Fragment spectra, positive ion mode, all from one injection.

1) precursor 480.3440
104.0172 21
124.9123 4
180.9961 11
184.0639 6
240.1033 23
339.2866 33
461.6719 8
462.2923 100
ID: Tentative composition C24H51NO6P+. This scan alone may not settle the call. Much of the strong signal is not assigned to this ion. Retention time: 8.1 min.

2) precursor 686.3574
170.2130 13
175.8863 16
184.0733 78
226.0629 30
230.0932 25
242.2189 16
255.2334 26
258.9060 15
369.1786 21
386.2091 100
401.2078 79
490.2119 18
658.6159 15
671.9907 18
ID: Candidate ion formulas, none certain: C43H48N3O5+ (56% of fragment height). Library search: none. Retention time: 8.2 min.

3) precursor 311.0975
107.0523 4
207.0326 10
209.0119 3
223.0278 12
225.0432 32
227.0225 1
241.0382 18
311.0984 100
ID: Likely siloxane background ion. Confidence 0.95. Retention time: 8.2 min.

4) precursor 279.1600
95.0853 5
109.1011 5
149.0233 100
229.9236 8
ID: [M+H]+ of C16H22O4; a weak lead is Dibutyl phthalate, CCCCOC(=O)c1ccccc1C(=O)OCCCC or something close to it. Confidence 0.51. Retention time: 8.3 min.
Peak formulas, by exact mass: 95.0853 C7H11+; 109.1011 C8H13+; 149.0233 C8H5O3+
Possible structures for C16H22O4 [M+H]+ (probability): Dibutyl phthalate, CCCCOC(=O)c1ccccc1C(=O)OCCCC: 0.51; Diisobutyl phthalate, CC(C)COC(=O)c1ccccc1C(=O)OCC(C)C: 0.07; MEHP, CCCCC(CC)COC(=O)c1ccccc1C(=O)O: 0.05; something else: 0.37

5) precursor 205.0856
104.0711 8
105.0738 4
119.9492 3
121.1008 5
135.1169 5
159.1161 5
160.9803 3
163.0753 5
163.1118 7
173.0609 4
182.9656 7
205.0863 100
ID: Tentative composition C12H13O3+. This scan alone may not settle the call. Retention time: 8.3 min.

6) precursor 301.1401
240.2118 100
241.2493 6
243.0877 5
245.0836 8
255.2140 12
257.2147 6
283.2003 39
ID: The ion is C16H22NaO4+. Another ion of the same compound would help confirm this. Much of the strong signal is not assigned to this ion. Retention time: 8.3 min.

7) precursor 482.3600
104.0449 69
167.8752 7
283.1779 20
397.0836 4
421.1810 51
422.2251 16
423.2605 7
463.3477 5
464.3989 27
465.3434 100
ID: The ion is C24H53NO6P+. This scan alone may not settle the call. Much of the strong signal is not assigned to this ion. Retention time: 8.4 min.

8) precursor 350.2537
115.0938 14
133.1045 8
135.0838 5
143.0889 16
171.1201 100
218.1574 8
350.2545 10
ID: Candidate ion formulas, none certain: C18H40NOS2+ (82% of fragment height). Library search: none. Retention time: 8.4 min.

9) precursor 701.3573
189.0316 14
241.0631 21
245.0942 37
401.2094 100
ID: Tentative composition C35H59O10P2+. Confidence 0.75. Retention time: 8.5 min.
Peak formulas, by exact mass: 189.0316 C7H10O4P+; 241.0631 C11H14O4P+; 245.0942 C11H18O4P+; 401.2094 C20H34O6P+

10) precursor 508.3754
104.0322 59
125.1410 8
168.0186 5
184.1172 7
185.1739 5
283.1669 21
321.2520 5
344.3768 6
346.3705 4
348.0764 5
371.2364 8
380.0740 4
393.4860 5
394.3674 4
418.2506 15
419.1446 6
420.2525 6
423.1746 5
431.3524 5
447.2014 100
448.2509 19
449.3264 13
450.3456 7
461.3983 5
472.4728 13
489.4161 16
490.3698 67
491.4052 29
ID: Tentative composition C26H55NO6P+. Much of the strong signal is not assigned to this ion. Retention time: 8.6 min.

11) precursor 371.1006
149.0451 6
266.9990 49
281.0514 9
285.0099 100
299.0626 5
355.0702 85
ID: Likely siloxane background ion. This scan alone may not settle the call. Confidence 0.93. Retention time: 8.6 min.

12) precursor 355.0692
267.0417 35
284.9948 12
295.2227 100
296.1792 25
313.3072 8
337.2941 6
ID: Likely siloxane background ion. This scan alone may not settle the call. Confidence 0.93. Retention time: 8.6 min.

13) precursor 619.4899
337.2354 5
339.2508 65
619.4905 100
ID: Tentative composition C36H68NaO6+. This scan alone may not settle the call. Confidence 0.82. Retention time: 8.7 min.
Peak formulas, by exact mass: 337.2354 C18H34NaO4+; 339.2508 C18H36NaO4+; 619.4905 C36H68NaO6+ (precursor)

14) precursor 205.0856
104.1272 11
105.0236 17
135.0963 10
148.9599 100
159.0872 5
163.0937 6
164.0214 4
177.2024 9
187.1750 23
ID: Tentative composition C12H13O3+. This scan alone may not settle the call. Much of the strong signal is not assigned to this ion. Retention time: 8.7 min.

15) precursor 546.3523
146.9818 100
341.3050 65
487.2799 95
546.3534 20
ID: Probably LPC 18:0, C26H54NO7P, as [M+Na]+. Confidence 0.74. Retention time: 8.7 min.
Peak formulas, by exact mass: 146.9818 C2H5NaO4P+; 341.3050 C21H41O3+; 487.2799 C23H45NaO7P+; 546.3534 C26H54NNaO7P+ (precursor)

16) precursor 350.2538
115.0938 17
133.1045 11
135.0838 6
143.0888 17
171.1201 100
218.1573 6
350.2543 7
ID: Candidate ion formulas, none certain: C18H40NOS2+ (82% of fragment height). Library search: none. Retention time: 8.8 min.

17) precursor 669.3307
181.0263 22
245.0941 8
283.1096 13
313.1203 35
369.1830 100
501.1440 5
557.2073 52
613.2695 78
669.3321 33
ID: Losses from the precursor: C4H8 to 613.2695. Candidate ion formulas, none certain: C34H55O9P2+ (100% of fragment height). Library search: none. Retention time: 8.8 min.

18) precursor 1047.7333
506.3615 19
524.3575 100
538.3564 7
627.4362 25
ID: Tentative composition C52H109N2O14P2+. This scan alone may not settle the call. Much of the strong signal is not assigned to this ion. Retention time: 9.1 min.

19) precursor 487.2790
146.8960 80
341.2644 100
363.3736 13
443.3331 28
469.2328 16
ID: Tentative composition C23H45NaO7P+. This scan alone may not settle the call. Retention time: 9.1 min.

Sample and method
Sample origin: Homo sapiens
Mass spectrometer: LTQ Velos ETD
Method: LC-MS/MS lipidomics positive mode
Clinical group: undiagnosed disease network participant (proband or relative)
Material: blood plasma
Title: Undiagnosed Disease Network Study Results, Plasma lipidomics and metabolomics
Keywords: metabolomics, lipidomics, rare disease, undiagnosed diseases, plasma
